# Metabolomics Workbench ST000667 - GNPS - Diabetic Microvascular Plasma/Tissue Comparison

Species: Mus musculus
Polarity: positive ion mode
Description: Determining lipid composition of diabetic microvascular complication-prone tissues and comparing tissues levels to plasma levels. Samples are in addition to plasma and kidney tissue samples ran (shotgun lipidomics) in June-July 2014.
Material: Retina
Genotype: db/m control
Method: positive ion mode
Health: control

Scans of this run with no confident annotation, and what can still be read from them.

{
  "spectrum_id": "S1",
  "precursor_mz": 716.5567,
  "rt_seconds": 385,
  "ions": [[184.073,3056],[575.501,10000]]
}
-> Probably PC O-32:2, C40H78NO7P, as [M+H]+.
Assigned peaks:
  184.073: C5H15NO4P+
  575.501: C37H67O4+

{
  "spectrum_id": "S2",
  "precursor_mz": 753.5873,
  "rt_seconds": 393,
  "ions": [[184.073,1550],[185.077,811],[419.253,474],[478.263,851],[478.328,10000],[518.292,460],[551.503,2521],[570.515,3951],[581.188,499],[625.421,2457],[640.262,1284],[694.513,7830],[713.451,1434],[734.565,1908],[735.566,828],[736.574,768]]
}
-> Probably SM 36:1;O2, C41H83N2O6P, as [M+Na]+. A better scan would help confirm this.
Assigned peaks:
  694.513: C38H74NNaO6P+ (C3H9N lost)

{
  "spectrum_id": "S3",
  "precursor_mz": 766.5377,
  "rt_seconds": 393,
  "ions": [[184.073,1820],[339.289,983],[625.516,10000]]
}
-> The ion is C43H77NO8P+.

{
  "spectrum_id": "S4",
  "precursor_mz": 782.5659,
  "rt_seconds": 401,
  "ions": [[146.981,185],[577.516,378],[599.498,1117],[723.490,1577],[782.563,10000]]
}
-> Probably PC 34:1, C42H82NO8P, as [M+Na]+.
Assigned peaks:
  146.981: C2H5NaO4P+
  723.490: C39H73NaO8P+ (C3H9N lost)
  782.563: C42H82NNaO8P+ precursor

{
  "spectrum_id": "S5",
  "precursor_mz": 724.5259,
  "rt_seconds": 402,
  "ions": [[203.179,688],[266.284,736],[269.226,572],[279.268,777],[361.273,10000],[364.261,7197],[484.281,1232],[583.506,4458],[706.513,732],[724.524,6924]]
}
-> Tentatively the lipid PE O-36:5 (C41H74NO7P, [M+H]+).
Assigned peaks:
  203.179: C15H23+
  266.284: C18H36N+
  269.226: C20H29+
  279.268: C19H35O+
  361.273: C23H37O3+
  484.281: C25H43NO6P+
  583.506: C39H67O3+
  706.513: C41H73NO6P+ (H2O lost)
  724.524: C41H75NO7P+ precursor

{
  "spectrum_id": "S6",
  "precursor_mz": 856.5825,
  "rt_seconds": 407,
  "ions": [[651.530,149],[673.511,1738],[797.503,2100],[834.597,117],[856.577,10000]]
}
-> Ion formula probably C48H84NNaO8P+. A better scan would help confirm this.

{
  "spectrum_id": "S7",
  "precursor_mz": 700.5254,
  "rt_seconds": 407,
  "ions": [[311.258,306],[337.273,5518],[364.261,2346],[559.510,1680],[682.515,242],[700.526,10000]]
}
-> Tentatively the lipid PE O-34:3 (C39H74NO7P, [M+H]+).
Assigned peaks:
  311.258: C19H35O3+
  337.273: C21H37O3+
  559.510: C37H67O3+
  682.515: C39H73NO6P+ (H2O lost)
  700.526: C39H75NO7P+ precursor

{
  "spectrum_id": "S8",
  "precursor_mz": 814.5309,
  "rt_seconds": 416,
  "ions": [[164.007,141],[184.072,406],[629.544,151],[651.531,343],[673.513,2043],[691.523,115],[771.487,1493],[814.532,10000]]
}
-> Ion formula probably C45H78NNaO8P+. Class: Glycerophospholipids.
Assigned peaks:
  164.007: C2H8NNaO4P+
  771.487: C42H71NNaO8P+•
  814.532: C45H78NNaO8P+ precursor

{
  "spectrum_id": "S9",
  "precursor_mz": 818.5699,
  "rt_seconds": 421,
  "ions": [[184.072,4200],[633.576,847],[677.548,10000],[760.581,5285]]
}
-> Ion formula probably C47H81NO8P+.

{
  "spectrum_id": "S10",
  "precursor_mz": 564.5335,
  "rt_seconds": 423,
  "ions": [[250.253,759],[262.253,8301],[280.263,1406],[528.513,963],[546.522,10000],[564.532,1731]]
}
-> Tentatively the lipid Cer 36:2;O2 (C36H69NO3, [M+H]+).
Assigned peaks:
  250.253: C17H32N+
  262.253: C18H32N+
  280.263: C18H34NO+
  528.513: C36H66NO+ (2 H2O lost)
  546.522: C36H68NO2+ (H2O lost)
  564.532: C36H70NO3+ precursor

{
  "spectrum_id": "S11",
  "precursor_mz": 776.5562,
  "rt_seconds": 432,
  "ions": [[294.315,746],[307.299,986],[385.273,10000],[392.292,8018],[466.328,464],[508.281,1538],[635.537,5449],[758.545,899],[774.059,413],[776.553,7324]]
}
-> Tentatively the lipid PE O-40:7 (C45H78NO7P, [M+H]+).
Assigned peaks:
  294.315: C20H40N+
  307.299: C21H39O+
  392.292: C20H43NO4P+
  508.281: C27H43NO6P+
  758.545: C45H77NO6P+ (H2O lost)
  776.553: C45H79NO7P+ precursor

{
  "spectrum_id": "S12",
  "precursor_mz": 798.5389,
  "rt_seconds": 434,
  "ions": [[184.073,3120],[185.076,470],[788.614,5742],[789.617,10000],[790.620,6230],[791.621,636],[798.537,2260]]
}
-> The ion is C45H78NNaO7P+. Another ion of the same compound would help confirm this. Some main peaks are unassigned, so the spectrum may be mixed.

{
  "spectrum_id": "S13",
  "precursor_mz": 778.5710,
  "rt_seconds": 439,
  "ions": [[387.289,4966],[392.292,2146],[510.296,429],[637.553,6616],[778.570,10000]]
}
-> The ion is C45H81NO7P+. Class: Glycerophospholipids.
Assigned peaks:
  387.289: C25H39O3+
  392.292: C20H43NO4P+
  510.296: C27H45NO6P+
  778.570: C45H81NO7P+ precursor

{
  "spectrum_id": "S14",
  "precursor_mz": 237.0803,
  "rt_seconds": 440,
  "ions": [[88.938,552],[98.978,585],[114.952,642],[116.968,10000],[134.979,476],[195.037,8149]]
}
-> Likely calcium adduct ion: CaC8H21O3S+.

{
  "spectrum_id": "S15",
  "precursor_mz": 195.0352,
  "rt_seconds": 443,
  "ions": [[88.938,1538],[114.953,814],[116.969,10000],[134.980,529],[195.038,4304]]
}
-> Likely inorganic or metal-containing ion.

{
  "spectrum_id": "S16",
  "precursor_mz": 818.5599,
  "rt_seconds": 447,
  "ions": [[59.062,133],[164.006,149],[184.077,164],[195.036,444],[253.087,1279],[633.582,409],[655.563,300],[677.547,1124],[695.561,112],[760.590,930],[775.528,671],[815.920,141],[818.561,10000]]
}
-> Ion formula probably C45H82NNaO8P+. Class: Glycerophospholipids.
Assigned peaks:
  184.077: C12H10NO+
  253.087: C16H13O3+
  677.547: C43H74NaO4+
  775.528: C43H77NaO8P+ (C2H5N lost)
  818.561: C45H82NNaO8P+ precursor

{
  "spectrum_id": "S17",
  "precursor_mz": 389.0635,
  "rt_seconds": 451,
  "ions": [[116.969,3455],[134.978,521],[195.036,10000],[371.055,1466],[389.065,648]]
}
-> The ion at 195.036 would be the monomer if this is a proton-bound dimer. Neutral losses: H2O to 371.055.

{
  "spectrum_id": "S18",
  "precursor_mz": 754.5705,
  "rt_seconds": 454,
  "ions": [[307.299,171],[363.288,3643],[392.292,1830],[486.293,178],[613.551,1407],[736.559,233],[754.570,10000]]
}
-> Tentatively the lipid PE O-38:4 (C43H80NO7P, [M+H]+).
Assigned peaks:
  307.299: C21H39O+
  363.288: C23H39O3+
  613.551: C41H73O3+
  736.559: C43H79NO6P+ (H2O lost)
  754.570: C43H81NO7P+ precursor

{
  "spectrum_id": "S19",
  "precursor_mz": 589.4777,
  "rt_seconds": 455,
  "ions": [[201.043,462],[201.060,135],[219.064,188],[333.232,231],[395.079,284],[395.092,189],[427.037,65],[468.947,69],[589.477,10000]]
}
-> The ion is C35H66NaO5+. Another ion of the same compound would help confirm this.
